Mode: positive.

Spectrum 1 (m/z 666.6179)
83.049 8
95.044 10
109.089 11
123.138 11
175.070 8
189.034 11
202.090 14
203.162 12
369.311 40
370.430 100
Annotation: Not annotated. Elutes at 41.9 min.

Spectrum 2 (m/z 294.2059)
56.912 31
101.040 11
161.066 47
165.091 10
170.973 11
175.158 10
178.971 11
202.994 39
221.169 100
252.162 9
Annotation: Ion formula probably C17H28NO3+. This scan alone may not settle the call. Some main peaks are unassigned, so the spectrum may be mixed. Elutes at 42.1 min.

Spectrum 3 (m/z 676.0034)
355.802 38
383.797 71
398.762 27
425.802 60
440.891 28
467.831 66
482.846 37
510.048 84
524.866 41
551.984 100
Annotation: Likely inorganic or metal-containing ion. Estimated probability 0.65. Elutes at 41.7 min.

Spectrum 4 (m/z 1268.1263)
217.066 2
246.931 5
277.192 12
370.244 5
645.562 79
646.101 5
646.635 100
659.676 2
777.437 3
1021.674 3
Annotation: Ion formula probably C86H148NaO4+. This ion alone may not settle the call. Some main peaks are unassigned, so the spectrum may be mixed. Elutes at 42.0 min.

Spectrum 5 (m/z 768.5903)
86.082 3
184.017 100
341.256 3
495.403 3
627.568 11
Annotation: Ion formula probably C44H83NO7P+. Elutes at 41.9 min.

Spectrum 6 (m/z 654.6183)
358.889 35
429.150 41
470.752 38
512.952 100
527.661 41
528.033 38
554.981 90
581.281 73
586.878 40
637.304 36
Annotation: Not annotated. Elutes at 42.0 min.

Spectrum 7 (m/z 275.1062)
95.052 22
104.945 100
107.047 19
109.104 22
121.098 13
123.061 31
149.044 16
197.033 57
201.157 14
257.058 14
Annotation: Unassigned. Elutes at 41.8 min.

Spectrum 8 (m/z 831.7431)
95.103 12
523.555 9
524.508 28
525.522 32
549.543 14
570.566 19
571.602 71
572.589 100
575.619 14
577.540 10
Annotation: Ion formula probably C53H99O6+. Elutes at 42.0 min.

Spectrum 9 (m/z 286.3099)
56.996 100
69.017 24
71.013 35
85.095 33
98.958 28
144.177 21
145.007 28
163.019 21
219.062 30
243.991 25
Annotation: No annotation. Elutes at 41.8 min.

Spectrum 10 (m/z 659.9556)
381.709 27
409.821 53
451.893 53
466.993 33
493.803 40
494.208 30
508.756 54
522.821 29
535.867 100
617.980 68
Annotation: Likely inorganic or metal-containing ion. Estimated probability 0.65. Elutes at 41.9 min.

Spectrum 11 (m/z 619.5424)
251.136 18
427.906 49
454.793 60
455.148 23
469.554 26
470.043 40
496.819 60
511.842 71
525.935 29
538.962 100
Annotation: Ion formula probably C41H72NaO2+. This ion alone may not settle the call. Some main peaks are unassigned, so the spectrum may be mixed. Elutes at 42.0 min.

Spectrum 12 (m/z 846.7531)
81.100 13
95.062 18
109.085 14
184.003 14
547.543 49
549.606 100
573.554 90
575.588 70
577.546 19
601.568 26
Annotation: Ion formula probably C53H100NO6+. Elutes at 41.8 min.

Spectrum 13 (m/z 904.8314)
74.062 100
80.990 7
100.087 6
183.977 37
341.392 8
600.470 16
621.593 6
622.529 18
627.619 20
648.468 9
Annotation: Ion formula probably C57H110NO6+. This scan alone may not settle the call. Elutes at 41.9 min.

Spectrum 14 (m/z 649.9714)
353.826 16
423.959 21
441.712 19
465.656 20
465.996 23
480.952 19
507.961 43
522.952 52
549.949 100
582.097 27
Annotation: Likely inorganic or metal-containing ion. Estimated probability 0.65. Elutes at 42.0 min.

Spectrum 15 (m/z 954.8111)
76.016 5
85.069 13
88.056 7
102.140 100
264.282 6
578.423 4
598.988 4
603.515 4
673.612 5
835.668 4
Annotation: Ion formula probably C60H108NO7+. This ion alone may not settle the call. Some main peaks are unassigned, so the spectrum may be mixed. Elutes at 41.8 min.

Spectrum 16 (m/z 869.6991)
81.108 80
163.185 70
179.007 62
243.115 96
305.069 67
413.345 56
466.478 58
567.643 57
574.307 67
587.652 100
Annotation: Ion formula probably C53H98KO6+. This ion alone may not settle the call. Elutes at 41.9 min.

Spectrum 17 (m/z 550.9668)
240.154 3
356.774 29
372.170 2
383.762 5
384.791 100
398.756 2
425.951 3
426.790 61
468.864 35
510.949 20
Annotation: Likely inorganic or metal-containing ion. Estimated probability 0.65. Elutes at 41.7 min.

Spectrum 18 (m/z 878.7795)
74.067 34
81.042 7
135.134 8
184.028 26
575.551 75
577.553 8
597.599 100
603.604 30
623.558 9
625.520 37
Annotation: Ion formula probably C54H104NO7+. This ion alone may not settle the call. Elutes at 42.0 min.

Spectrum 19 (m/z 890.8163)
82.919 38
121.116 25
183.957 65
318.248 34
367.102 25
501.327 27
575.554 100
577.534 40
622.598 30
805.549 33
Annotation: Ion formula probably C56H108NO6+. Some main peaks are unassigned, so the spectrum may be mixed. Elutes at 41.9 min.

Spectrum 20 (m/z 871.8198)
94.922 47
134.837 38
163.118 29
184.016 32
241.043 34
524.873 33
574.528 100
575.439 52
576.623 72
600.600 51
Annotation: Unknown. Elutes at 41.9 min.

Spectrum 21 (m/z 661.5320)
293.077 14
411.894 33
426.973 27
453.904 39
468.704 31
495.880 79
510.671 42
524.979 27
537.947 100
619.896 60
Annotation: Likely inorganic or metal-containing ion. Estimated probability 0.65. Elutes at 42.0 min.

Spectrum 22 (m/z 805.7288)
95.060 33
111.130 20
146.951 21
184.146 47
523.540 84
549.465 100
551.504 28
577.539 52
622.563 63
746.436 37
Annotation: Ion formula probably C51H97O6+. Some main peaks are unassigned, so the spectrum may be mixed. Elutes at 42.0 min.

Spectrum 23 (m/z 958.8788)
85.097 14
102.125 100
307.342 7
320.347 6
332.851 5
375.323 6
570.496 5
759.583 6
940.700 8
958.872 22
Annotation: Ion formula probably C61H116NO6+. Some main peaks are unassigned, so the spectrum may be mixed. Elutes at 41.9 min.

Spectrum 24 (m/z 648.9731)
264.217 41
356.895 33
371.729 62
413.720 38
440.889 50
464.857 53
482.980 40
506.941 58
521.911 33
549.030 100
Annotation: Likely inorganic or metal-containing ion. Estimated probability 0.65. Elutes at 41.8 min.

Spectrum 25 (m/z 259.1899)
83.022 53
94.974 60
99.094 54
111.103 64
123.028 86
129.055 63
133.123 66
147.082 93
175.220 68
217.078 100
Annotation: No confident match or formula. Elutes at 41.9 min.

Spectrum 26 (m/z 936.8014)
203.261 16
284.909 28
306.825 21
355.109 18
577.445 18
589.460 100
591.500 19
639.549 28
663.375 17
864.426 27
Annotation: Ion formula probably C60H106NO6+. Some main peaks are unassigned, so the spectrum may be mixed. Elutes at 41.7 min.

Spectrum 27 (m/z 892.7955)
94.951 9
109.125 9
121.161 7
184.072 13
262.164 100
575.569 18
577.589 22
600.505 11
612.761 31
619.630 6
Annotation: Tentatively the lipid HexCer 49:1;O2 (C55H107NO8, [M+H-H2O]+). Estimated probability 0.50. Elutes at 42.0 min.
Peak assignments: 577.589 = C39H77O2+ | 262.164 = C12H24NO5+ | 184.072 = C9H12O4+•

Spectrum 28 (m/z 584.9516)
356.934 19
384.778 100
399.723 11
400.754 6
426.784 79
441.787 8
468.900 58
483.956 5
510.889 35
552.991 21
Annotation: Likely inorganic or metal-containing ion. Estimated probability 0.65. Elutes at 42.0 min.

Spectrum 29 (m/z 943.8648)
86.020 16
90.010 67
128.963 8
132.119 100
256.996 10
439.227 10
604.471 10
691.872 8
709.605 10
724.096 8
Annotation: Ion formula probably C56H115N2O8+. Elutes at 41.9 min.

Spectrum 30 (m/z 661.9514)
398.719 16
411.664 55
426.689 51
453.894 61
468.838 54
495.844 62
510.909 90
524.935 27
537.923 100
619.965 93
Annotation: Likely inorganic or metal-containing ion. Estimated probability 0.65. Elutes at 42.0 min.

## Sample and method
Source: Homo sapiens
Mass spectrometer: Orbitrap Eclipse
Run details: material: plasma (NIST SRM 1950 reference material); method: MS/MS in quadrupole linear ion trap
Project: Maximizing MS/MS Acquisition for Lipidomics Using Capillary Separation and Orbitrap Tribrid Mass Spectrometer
Tags: lipidomics, nanoLC, tribrid instrument
Accession: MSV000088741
